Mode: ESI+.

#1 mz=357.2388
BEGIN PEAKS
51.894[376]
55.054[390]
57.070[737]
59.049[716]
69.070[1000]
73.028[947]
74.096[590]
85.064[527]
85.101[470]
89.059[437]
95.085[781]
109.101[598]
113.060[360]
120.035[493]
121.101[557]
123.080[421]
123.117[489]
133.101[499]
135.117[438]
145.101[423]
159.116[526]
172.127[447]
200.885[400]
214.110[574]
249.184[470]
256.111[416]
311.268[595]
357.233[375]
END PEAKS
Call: Tentative composition C18H38KO4+. Another ion of the same compound would help confirm this. Observed at 28.7 min.
Assigned peaks: 135.117: C10H15+; 133.101: C10H13+; 123.117: C9H15+; 123.080: C8H11O+; 121.101: C9H13+; 113.060: C6H9O2+; 109.101: C8H13+; 95.085: C7H11+; 85.101: C6H13+; 85.064: C5H9O+; 73.028: C3H5O2+; 69.070: C5H9+; 59.049: C3H7O+; 57.070: C4H9+; 55.054: C4H7+

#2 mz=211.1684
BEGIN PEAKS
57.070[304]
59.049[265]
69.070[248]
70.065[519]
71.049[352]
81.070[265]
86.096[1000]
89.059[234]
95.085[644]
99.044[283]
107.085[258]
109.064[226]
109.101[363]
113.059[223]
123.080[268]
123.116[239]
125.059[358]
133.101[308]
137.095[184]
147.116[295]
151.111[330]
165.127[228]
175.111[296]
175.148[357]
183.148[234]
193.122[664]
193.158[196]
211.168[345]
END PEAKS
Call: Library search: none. No formula scored well. Precursor loses H2O to 193.158, 2 H2O to 175.148, C2H6O to 165.127. Small ions: 165.127 C11H17O+, 151.111 C10H15O+, 137.095 C9H13O+, 125.059 C7H9O2+, 123.116 C9H15+, 123.080 C8H11O+, 113.059 C6H9O2+, 109.101 C8H13+, 109.064 C7H9O+, 107.085 C8H11+, 99.044 C5H7O2+, 95.085 C7H11+, 89.059 C4H9O2+, 81.070 C6H9+, 71.049 C4H7O+, 69.070 C5H9+, 59.049 C3H7O+, 57.070 C4H9+. Observed at 28.7 min.

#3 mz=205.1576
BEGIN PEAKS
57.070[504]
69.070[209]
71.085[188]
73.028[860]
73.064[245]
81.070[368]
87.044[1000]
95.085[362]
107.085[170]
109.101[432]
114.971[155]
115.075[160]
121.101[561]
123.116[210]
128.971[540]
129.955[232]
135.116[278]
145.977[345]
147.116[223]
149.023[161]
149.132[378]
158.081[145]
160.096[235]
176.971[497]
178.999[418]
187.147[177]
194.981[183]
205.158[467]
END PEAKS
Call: The ion is C14H21O+. Observed at 28.7 min.

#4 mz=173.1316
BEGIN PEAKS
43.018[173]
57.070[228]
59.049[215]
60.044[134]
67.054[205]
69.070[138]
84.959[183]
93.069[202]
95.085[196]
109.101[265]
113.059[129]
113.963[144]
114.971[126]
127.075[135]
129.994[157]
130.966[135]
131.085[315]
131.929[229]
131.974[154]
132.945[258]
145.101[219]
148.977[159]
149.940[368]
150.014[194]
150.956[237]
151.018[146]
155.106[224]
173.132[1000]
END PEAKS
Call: Tentative composition C13H17+. This spectrum alone may not be enough to confirm it. Observed at 28.7 min.

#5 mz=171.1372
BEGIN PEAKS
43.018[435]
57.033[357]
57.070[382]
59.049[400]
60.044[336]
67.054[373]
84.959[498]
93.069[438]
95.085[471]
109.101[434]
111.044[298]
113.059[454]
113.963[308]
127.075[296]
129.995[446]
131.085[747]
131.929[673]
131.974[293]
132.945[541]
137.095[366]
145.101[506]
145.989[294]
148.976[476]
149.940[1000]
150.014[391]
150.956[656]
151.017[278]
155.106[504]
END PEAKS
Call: Tentative composition C10H19O2+. Some main peaks are unassigned, so the spectrum may be mixed. Observed at 28.7 min.

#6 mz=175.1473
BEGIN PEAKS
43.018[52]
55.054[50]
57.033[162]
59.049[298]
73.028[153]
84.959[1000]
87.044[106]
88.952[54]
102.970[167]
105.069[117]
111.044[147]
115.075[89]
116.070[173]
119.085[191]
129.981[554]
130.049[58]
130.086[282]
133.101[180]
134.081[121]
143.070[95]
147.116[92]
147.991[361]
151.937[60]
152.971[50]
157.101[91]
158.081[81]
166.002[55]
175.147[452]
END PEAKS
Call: Tentative composition C13H19+. This spectrum alone may not be enough to confirm it. Some main peaks are unassigned, so the spectrum may be mixed. Observed at 28.8 min.

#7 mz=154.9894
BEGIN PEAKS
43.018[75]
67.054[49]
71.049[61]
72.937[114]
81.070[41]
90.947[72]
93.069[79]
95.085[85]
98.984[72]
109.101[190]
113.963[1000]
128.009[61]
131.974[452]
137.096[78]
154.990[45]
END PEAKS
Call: Probably not a sample metabolite as such: iron adduct ion, FeC4H7N2O+. Observed at 28.8 min.

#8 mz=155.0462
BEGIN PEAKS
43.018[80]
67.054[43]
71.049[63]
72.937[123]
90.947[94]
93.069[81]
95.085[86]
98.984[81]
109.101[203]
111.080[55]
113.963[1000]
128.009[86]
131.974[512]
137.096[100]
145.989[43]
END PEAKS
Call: Tentative composition C4H12O4P+. This spectrum alone may not be enough to confirm it. Some main peaks are unassigned, so the spectrum may be mixed. Observed at 28.7 min.

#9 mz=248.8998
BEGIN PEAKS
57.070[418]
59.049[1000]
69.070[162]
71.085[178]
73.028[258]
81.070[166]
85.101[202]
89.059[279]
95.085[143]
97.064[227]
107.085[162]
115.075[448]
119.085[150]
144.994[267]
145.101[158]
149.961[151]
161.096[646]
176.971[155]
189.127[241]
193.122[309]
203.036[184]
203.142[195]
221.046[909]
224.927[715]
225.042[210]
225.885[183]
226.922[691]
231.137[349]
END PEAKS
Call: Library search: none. No formula scored well. Observed at 28.7 min.

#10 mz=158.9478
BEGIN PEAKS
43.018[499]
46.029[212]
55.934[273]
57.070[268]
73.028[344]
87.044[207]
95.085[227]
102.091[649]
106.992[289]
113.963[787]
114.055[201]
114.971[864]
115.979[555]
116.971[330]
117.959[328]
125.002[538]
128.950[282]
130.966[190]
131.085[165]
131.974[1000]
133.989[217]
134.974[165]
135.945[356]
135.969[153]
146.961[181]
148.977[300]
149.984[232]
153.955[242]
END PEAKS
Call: Probably not a sample metabolite as such: iron adduct ion, FeC2H3N2O3+. Observed at 28.7 min.

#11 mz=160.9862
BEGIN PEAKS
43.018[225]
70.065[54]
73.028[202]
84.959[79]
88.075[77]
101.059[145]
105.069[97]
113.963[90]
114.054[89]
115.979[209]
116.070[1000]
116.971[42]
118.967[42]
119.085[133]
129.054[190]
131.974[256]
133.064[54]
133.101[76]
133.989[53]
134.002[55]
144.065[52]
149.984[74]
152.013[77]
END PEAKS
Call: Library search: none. No formula scored well. Observed at 28.7 min.

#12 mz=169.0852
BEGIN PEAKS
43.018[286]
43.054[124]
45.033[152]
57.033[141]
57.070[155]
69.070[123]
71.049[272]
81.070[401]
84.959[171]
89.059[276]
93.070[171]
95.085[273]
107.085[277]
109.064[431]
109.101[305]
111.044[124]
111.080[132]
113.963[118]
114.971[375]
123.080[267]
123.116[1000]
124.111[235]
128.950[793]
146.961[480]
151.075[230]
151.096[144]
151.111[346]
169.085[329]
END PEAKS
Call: C9H13O3+; most likely C9H12O3 as [M+H]+. No structure assigned. Observed at 28.7 min.
Assigned peaks: 169.085: C9H13O3+ precursor; 151.075: C9H11O2+; 123.080: C8H11O+; 111.080: C7H11O+; 111.044: C6H7O2+; 109.064: C7H9O+; 107.085: C8H11+; 95.085: C7H11+; 93.070: C7H9+; 89.059: C4H9O2+; 81.070: C6H9+; 71.049: C4H7O+; 69.070: C5H9+; 57.070: C4H9+; 57.033: C3H5O+; 45.033: C2H5O+; 43.054: C3H7+; 43.018: C2H3O+

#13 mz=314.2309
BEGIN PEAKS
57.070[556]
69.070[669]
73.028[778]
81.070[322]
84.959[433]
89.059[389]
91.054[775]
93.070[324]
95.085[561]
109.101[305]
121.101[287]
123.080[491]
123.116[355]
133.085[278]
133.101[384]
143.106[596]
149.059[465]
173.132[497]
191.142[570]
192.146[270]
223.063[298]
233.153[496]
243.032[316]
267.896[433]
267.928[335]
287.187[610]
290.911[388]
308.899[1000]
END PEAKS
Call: C17H32NO4+; most likely C17H28O4 as [M+NH4]+. No structure assigned. Observed at 28.7 min.
Assigned peaks: 233.153: C15H21O2+; 149.059: C9H9O2+; 143.106: C8H15O2+; 133.101: C10H13+; 123.116: C9H15+; 123.080: C8H11O+; 121.101: C9H13+; 109.101: C8H13+; 95.085: C7H11+; 93.070: C7H9+; 91.054: C7H7+; 81.070: C6H9+; 73.028: C3H5O2+; 69.070: C5H9+; 57.070: C4H9+

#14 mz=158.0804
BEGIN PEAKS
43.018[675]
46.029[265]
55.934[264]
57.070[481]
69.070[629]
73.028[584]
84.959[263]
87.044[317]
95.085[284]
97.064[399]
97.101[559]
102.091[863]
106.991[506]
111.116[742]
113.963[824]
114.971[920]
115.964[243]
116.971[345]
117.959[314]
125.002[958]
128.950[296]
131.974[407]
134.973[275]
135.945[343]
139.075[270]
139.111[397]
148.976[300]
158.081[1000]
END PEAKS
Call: Tentative composition C7H12NO3+. This spectrum alone may not be enough to confirm it. Observed at 28.7 min.

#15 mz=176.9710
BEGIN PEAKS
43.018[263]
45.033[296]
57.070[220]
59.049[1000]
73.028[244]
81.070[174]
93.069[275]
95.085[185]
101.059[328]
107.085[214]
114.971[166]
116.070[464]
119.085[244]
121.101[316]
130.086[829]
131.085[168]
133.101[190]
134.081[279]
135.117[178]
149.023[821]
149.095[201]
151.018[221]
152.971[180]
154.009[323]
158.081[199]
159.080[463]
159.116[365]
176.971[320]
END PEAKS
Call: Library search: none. No formula scored well. Observed at 28.8 min.

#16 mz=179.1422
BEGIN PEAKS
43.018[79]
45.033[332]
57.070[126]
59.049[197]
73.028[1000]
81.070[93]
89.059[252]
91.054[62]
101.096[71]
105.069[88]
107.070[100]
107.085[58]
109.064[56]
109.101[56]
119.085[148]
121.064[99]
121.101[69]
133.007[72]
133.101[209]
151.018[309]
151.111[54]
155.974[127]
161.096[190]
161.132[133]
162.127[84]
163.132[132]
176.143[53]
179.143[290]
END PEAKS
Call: C12H19O+; most likely C12H18O as [M+H]+. No structure assigned. Observed at 28.6 min.

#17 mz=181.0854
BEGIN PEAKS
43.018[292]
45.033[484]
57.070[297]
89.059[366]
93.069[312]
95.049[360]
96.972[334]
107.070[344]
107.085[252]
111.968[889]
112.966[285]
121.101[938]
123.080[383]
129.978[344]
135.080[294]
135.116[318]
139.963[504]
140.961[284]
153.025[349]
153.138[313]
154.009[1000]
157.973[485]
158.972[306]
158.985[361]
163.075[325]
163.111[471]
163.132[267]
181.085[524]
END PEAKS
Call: C10H13O3+; most likely C10H12O3 as [M+H]+. No structure assigned. Observed at 28.6 min.

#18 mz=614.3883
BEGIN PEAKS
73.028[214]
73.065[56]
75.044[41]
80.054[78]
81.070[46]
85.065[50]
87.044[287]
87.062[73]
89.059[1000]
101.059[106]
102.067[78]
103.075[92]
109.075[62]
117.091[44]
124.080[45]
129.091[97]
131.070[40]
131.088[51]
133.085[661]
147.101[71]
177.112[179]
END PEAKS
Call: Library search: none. Tentative formulas, best first: C32H56NO10+, score 0.44. Small ions: 147.101 C7H15O3+, 133.085 C6H13O3+, 129.091 C7H13O2+, 103.075 C5H11O2+, 101.059 C5H9O2+, 89.059 C4H9O2+, 87.044 C4H7O2+, 73.065 C4H9O+, 73.028 C3H5O2+. Observed at 28.6 min.

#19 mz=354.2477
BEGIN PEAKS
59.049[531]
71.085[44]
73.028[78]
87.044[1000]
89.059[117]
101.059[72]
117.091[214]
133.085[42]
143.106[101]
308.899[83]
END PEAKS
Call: C16H36NO7+; most likely C16H32O7 as [M+NH4]+. No structure assigned. Observed at 28.6 min.
Assigned peaks: 143.106: C8H15O2+; 133.085: C6H13O3+; 117.091: C6H13O2+; 101.059: C5H9O2+; 89.059: C4H9O2+; 87.044: C4H7O2+; 73.028: C3H5O2+; 71.085: C5H11+; 59.049: C3H7O+

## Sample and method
Organism: Archangium primigenium
MS platform: Orbitrap Fusion
This injection: method: Orbitrap Fusion
Study: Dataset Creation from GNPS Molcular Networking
